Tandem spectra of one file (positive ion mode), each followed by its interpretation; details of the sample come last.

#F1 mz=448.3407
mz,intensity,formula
104.071,4,C4H10NO2+
390.298,1,
448.340,100,C25H47NNaO4+ (precursor)
What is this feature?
Ion formula C25H47NNaO4+; adduct and structure open. Another ion of the same compound would help confirm this. RT 951 s.

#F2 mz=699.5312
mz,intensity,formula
114.055,12,C5H8NO2+
140.034,12,C6H6NO3+
156.065,2,
158.045,3,
168.065,4,
332.258,5,C21H34NO2+
350.269,100,C21H36NO3+
351.272,24,
352.276,3,
What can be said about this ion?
Best ion formula, uncertain: C42H71N2O6+. RT 944 s.

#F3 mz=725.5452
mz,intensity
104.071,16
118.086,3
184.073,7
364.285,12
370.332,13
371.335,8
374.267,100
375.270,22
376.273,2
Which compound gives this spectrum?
Ion formula C40H79NaO7P+; adduct and structure open. Another ion of the same compound would help confirm this. RT 994 s.

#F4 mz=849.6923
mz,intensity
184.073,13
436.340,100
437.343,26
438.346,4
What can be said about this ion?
Best ion formula, uncertain: C48H94N2NaO8+. Another ion of the same compound would help confirm this. RT 989 s.

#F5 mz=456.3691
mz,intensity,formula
69.070,2,
81.071,2,
83.086,3,
90.055,43,C3H8NO2+
93.070,2,
95.086,4,
97.101,4,C7H13+
109.101,3,
111.117,2,
121.101,4,C9H13+
135.117,3,
289.289,4,
307.299,6,C21H39O+
396.347,100,C24H46NO3+
397.351,25,
398.354,3,
414.358,5,C24H48NO4+
456.368,15,C26H50NO5+ (precursor)
Identity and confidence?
Best ion formula, uncertain: C26H50NO5+. A better scan would help confirm this. RT 997 s.

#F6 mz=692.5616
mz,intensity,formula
85.101,3,
104.071,44,C4H10NO2+
184.073,20,C5H15NO4P+
338.269,13,C20H36NO3+
339.272,5,
351.271,2,
352.284,8,C21H38NO3+
353.288,2,
356.316,45,C21H42NO3+
357.319,11,
360.251,100,C22H34NO3+
361.255,8,
537.524,7,C35H69O3+
538.527,3,
692.559,15,C38H79NO7P+ (precursor)
What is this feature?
C38H79NO7P+; most likely C38H78NO7P as [M+H]+. No structure assigned. Class: Glycerophospholipids. A better scan would help confirm this. RT 962 s.

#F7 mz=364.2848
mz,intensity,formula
81.070,1,
95.086,1,C7H11+
97.029,1,C5H5O2+
112.040,3,C5H6NO2+
114.055,17,C5H8NO2+
126.055,11,
128.071,6,C6H10NO2+
140.034,35,C6H6NO3+
140.071,4,C7H10NO2+
141.037,2,
152.070,5,C8H10NO2+
154.050,15,C7H8NO3+
156.065,2,C7H10NO3+
158.045,9,
166.086,2,C9H12NO2+
168.065,5,C8H10NO3+
172.060,5,
180.102,1,
182.081,2,C9H12NO3+
346.274,6,C22H36NO2+
347.277,1,
364.284,100,C22H38NO3+ (precursor)
What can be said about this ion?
C22H38NO3+; most likely C22H37NO3 as [M+H]+. No structure assigned. RT 974 s.

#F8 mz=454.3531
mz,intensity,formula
81.070,3,
83.086,2,
95.086,5,C7H11+
102.055,2,
104.071,94,C4H10NO2+
105.074,4,
109.101,4,
121.101,2,
291.268,11,C20H35O+
292.272,2,
362.306,9,C23H40NO2+
394.331,100,C24H44NO3+
395.335,25,
396.338,3,
412.342,6,C24H46NO4+
451.323,2,
454.353,15,C26H48NO5+ (precursor)
Annotation?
C26H48NO5+; most likely C26H47NO5 as [M+H]+. No structure assigned. RT 976 s.

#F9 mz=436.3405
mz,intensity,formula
118.086,24,C5H12NO2+
422.363,4,
436.340,100,C24H47NNaO4+ (precursor)
What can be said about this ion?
C24H47NNaO4+; most likely C24H47NO4 as [M+Na]+. No structure assigned. Another ion of the same compound would help confirm this. RT 979 s.

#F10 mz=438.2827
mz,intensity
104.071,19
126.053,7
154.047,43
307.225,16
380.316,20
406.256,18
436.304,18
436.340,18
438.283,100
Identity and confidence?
Precursor loses CH4O to 406.256. By mass alone: 104.071 C4H10NO2+. Formula: undetermined. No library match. RT 943 s.

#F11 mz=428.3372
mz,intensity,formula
83.086,4,C6H11+
95.086,3,
97.101,4,
102.055,2,
104.071,96,C4H10NO2+
105.074,5,
121.101,4,
135.117,3,
265.252,10,C18H33O+
336.290,7,C21H38NO2+
368.316,100,C22H42NO3+
369.319,24,
370.322,3,
386.327,6,C22H44NO4+
428.337,13,C24H46NO5+ (precursor)
What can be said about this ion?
C24H46NO5+; most likely C24H45NO5 as [M+H]+. No structure assigned. RT 961 s.

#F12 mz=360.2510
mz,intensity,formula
81.070,5,C6H9+
95.086,9,C7H11+
109.101,6,C8H13+
114.055,10,C5H8NO2+
126.055,5,
128.070,21,C6H10NO2+
140.034,8,C6H6NO3+
140.070,5,C7H10NO2+
154.050,26,C7H8NO3+
172.061,11,
182.081,5,C9H12NO3+
267.269,7,C18H35O+
341.307,11,
344.259,20,
360.251,100,C20H35NNaO3+ (precursor)
Which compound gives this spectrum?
Tentatively CCCCCCCCCCCCCC(=O)c1c(O)c(C)n(C)c1O or a related isomer (C20H35NO3, [M+Na]+). Another ion of the same compound would help confirm this. RT 940 s.

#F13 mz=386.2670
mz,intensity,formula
90.055,2,
95.086,2,
104.071,48,C4H10NO2+
105.074,3,
384.347,7,
386.267,100,C22H37NNaO3+ (precursor)
Annotation?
Best ion formula, uncertain: C22H37NNaO3+. Another ion of the same compound would help confirm this. RT 978 s.

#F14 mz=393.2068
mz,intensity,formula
116.053,28,C5H10NS+
128.143,3,
156.139,4,C9H18NO+
172.115,100,C9H18NS+
173.119,9,
174.111,4,
204.088,21,C9H18NS2+
205.090,2,
391.302,2,
What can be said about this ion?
C18H37N2OS3+; most likely C18H36N2OS3 as [M+H]+. No structure assigned. RT 940 s.
Structure candidates for C18H36N2OS3 [M+H]+, most likely first: CCCCN(CCCC)C(=O)SSC(=S)N(CCCC)CCCC (in silico), p=0.19; something else, p=0.81

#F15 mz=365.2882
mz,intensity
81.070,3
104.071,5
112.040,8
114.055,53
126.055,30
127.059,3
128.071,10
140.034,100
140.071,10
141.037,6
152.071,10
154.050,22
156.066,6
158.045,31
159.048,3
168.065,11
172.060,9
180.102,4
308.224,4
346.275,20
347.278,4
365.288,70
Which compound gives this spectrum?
C22H38NO3+; most likely C22H37NO3 as [M+H]+. No structure assigned. The selected precursor is its M+1 isotope peak. RT 970 s.

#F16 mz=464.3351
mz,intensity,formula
104.071,11,C4H10NO2+
118.087,3,C5H12NO2+
376.321,2,
404.313,2,C23H43NNaO3+
408.348,13,
462.356,2,
464.335,100,C25H47NNaO5+ (precursor)
Annotation?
Best ion formula, uncertain: C25H47NNaO5+. Another ion of the same compound would help confirm this. RT 998 s.

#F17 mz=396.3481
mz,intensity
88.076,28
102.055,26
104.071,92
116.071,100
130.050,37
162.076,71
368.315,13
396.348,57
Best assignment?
Precursor loses C2H4 to 368.315. By mass alone: 116.071 C5H10NO2+, 104.071 C4H10NO2+, 102.055 C4H8NO2+, 88.076 C4H10NO+. Formula: undetermined. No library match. RT 991 s.

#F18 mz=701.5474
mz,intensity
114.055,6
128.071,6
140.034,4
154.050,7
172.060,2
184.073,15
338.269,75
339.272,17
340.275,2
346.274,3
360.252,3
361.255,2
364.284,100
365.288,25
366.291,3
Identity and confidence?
Best ion formula, uncertain: C40H78O7P+. Another ion of the same compound would help confirm this. RT 975 s.

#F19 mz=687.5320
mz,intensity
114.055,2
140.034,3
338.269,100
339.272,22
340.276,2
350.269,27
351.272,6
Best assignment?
Best ion formula, uncertain: C39H76O7P+. Another ion of the same compound would help confirm this. Some main peaks are unassigned, so the spectrum may be mixed. RT 941 s.

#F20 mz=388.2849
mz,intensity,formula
67.055,9,C5H7+
79.055,10,C6H7+
81.070,27,C6H9+
93.070,13,C7H9+
95.086,34,C7H11+
109.101,22,C8H13+
123.117,13,C9H15+
126.056,10,
128.071,100,C6H10NO2+
140.071,20,C7H10NO2+
154.050,88,C7H8NO3+
166.086,8,C9H12NO2+
170.081,12,C8H12NO3+
172.060,36,
182.080,17,C9H12NO3+
192.102,8,C11H14NO2+
194.118,11,C11H16NO2+
243.211,11,C18H27+
370.274,31,C24H36NO2+
371.277,9,
386.326,10,
388.284,55,C24H38NO3+ (precursor)
What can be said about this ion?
C24H38NO3+; most likely C24H37NO3 as [M+H]+. No structure assigned. RT 947 s.

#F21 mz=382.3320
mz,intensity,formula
90.055,3,
95.086,2,
104.071,100,C4H10NO2+
105.074,4,
118.087,9,C5H12NO2+
382.332,19,C23H44NO3+ (precursor)
Identity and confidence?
A weak lead: FA 20:1 amide of alanine, C23H43NO3, [M+H]+. RT 977 s.

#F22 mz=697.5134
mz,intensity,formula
104.071,15,C4H10NO2+
118.086,3,
350.269,2,
356.316,11,C21H42NO3+
357.319,9,
360.251,100,
361.254,23,
362.258,3,
Which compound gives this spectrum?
Tentatively CCCCCCCCCCCCCC(=O)c1c(O)c(C)n(C)c1O or a related isomer (C20H35NO3, [2M+Na]+). Another ion of the same compound would help confirm this. RT 953 s.

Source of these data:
Species: Melophlus (sponge)
Setting: Guam
Method: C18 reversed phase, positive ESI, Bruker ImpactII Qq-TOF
Material: frozen sponge tissue
Extract: dichloromethane-methanol (1:1)
Title: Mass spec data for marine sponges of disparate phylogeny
